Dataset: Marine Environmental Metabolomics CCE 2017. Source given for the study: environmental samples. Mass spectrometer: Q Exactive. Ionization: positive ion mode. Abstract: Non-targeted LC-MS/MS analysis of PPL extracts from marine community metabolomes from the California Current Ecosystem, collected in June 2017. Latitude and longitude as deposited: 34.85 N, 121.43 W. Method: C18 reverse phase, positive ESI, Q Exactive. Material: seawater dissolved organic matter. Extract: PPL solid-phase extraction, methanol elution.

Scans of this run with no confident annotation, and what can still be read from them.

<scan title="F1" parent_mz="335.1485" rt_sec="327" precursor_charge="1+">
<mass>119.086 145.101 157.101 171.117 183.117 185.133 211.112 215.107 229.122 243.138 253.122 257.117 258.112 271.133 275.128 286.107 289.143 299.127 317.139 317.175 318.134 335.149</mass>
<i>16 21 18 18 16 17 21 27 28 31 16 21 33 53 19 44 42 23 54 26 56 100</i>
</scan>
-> Small ions: 171.117 C13H15+, 119.086 C9H11+. Formula: undetermined. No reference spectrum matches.

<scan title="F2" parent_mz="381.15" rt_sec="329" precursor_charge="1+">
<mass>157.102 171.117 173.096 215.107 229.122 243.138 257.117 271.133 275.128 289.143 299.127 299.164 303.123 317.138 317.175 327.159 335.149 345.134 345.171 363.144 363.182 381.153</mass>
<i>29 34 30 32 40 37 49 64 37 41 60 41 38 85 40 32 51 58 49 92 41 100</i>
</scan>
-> Small ions: 171.117 C13H15+. Formula: undetermined. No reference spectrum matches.

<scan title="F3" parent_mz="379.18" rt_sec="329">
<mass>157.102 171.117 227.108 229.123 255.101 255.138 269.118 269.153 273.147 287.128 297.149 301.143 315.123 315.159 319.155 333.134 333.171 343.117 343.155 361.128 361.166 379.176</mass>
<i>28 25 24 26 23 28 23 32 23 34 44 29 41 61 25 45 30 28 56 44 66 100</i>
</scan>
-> Reads as calcium adduct ion (CaC16H34NO4Cl+).

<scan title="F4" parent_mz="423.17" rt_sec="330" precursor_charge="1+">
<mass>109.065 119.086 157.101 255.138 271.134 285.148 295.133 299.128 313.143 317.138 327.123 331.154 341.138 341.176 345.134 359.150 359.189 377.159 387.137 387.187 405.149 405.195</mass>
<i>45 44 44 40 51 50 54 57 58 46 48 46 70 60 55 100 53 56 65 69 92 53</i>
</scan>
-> Reads as metal adduct ion.

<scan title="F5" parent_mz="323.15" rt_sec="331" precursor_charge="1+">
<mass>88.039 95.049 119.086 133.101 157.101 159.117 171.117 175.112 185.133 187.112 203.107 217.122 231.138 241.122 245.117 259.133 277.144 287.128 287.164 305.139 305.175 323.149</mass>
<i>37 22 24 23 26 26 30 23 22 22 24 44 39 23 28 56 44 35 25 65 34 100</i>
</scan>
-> Small ions: 171.117 C13H15+, 119.086 C9H11+, 95.049 C6H7O+, 88.039 C3H6NO2+. Formula: undetermined. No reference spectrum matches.

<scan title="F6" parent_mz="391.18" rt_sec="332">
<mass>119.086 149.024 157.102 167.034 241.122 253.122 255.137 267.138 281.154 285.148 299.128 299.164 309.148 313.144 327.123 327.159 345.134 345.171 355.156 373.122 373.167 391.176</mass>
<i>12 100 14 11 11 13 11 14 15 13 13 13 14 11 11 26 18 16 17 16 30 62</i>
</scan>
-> Small ions: 119.086 C9H11+. Formula: undetermined. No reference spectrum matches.

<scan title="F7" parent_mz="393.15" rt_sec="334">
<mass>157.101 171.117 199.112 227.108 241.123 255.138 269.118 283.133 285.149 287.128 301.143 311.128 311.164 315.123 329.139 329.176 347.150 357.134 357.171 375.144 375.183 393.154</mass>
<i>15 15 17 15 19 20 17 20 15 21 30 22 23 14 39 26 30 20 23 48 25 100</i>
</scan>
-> Reads as calcium adduct ion (CaC15H31NO6S+).

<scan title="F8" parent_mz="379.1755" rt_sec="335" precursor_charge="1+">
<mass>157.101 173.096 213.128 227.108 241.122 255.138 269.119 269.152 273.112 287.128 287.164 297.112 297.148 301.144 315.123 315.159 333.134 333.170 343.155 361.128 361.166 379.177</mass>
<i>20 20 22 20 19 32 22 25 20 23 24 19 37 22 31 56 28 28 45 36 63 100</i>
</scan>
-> Formula: undetermined. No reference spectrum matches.

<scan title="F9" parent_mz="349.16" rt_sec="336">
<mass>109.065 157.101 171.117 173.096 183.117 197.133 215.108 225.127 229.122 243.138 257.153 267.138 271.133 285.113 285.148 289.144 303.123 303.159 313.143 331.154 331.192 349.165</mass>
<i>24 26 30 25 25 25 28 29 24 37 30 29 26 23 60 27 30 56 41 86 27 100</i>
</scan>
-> Small ions: 171.117 C13H15+, 109.065 C7H9O+. Formula: undetermined. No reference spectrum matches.

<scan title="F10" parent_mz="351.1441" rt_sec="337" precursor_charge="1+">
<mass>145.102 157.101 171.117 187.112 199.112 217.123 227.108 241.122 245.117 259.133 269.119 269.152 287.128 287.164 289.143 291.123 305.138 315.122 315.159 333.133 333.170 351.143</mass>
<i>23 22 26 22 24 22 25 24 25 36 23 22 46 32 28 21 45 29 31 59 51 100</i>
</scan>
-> Small ions: 171.117 C13H15+. Formula: undetermined. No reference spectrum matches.

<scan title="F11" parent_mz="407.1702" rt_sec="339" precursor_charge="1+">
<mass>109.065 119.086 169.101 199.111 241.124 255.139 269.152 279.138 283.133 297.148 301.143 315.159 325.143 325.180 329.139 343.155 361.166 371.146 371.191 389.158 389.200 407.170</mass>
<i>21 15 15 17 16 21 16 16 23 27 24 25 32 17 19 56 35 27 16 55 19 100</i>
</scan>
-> Small ions: 119.086 C9H11+, 109.065 C7H9O+. Formula: undetermined. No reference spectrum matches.

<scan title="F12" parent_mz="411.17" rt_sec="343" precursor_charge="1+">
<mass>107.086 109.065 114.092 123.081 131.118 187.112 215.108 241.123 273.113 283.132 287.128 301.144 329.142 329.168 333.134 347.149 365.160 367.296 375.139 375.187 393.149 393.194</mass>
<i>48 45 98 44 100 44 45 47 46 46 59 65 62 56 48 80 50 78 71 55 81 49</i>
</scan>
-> Reads as calcium adduct ion (CaC16H34NO6Cl+). This scan alone may not settle the call.

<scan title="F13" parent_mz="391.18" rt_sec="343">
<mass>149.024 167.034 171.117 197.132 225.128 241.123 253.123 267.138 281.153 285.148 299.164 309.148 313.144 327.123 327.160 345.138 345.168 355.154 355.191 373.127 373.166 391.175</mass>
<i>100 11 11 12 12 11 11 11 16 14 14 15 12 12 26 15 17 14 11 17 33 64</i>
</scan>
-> Small ions: 171.117 C13H15+. Formula: undetermined. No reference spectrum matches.

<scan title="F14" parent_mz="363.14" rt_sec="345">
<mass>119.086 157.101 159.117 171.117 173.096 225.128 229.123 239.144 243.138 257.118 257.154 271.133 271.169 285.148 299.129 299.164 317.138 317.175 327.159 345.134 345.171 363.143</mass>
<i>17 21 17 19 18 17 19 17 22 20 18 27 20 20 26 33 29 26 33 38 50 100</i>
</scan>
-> Small ions: 171.117 C13H15+, 119.086 C9H11+. Formula: undetermined. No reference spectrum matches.

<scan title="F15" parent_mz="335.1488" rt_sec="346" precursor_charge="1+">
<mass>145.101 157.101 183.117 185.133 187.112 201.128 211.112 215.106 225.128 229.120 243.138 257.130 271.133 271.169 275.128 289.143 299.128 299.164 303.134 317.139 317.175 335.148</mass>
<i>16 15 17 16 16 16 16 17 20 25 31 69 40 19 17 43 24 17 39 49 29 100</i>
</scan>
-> Formula: undetermined. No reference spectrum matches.
